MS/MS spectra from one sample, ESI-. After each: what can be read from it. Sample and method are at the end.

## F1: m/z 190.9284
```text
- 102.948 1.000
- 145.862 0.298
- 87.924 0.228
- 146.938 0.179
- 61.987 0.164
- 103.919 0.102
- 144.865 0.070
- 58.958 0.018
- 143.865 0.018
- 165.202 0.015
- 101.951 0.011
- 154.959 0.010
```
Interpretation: Reads as inorganic or metal-containing ion. Retention 83 s. Energy setting: 30.

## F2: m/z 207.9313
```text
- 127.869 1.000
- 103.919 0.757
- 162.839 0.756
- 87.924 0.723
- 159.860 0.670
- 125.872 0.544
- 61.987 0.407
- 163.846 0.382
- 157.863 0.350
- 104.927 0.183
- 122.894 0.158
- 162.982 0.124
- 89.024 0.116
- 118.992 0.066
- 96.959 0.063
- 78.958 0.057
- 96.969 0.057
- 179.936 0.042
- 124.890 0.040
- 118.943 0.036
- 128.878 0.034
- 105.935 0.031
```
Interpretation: Reads as inorganic or metal-containing ion. The spectrum may be mixed. Retention 83 s. Energy setting: 30.

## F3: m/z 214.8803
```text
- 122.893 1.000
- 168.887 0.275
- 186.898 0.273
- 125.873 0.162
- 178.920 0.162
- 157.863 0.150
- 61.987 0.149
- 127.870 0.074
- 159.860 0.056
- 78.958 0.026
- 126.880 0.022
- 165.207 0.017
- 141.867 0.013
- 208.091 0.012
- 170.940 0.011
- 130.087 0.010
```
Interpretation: Reads as inorganic or metal-containing ion. Retention 83 s. Energy setting: 30.

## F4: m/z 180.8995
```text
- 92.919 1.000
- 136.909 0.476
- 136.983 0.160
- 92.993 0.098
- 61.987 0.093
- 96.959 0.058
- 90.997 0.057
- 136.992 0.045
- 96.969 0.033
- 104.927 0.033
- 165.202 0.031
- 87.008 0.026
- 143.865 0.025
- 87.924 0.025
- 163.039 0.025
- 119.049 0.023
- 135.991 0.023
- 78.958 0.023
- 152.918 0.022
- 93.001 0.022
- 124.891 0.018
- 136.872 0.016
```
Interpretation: Reads as inorganic or metal-containing ion. Retention 83 s. Energy setting: 30.

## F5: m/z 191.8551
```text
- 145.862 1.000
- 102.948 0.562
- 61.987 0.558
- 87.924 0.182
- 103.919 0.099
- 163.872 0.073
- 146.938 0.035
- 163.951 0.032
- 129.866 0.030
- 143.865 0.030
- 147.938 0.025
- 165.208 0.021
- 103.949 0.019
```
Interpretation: Reads as inorganic or metal-containing ion. Retention 83 s. Energy setting: 30.

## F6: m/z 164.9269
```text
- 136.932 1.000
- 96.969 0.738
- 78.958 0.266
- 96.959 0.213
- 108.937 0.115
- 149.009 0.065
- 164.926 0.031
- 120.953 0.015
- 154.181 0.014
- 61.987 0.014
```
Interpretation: Reads as inorganic or metal-containing ion. The spectrum may be mixed. Retention 83 s. Energy setting: 30.

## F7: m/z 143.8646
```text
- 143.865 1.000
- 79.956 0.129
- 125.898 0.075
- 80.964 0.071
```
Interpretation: Reads as inorganic or metal-containing ion. A better scan would help confirm this. Retention 84 s. Energy setting: 30.

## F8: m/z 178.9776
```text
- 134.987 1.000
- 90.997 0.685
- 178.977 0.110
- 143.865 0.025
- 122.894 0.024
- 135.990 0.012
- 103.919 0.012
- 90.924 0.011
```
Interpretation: Reads as inorganic or metal-containing ion. A better scan would help confirm this. Retention 84 s. Energy setting: 30.

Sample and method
Species: Homo sapiens
Acquired on: Thermo Q Exactive Orbitrap
Time: 24 h
Treatment: normoxia (control)
Method: negative mode, reversed phase
Material: cultured cells
Strain: 5637 bladder cancer cell line
Sample: sample source: 5637 cells
Project: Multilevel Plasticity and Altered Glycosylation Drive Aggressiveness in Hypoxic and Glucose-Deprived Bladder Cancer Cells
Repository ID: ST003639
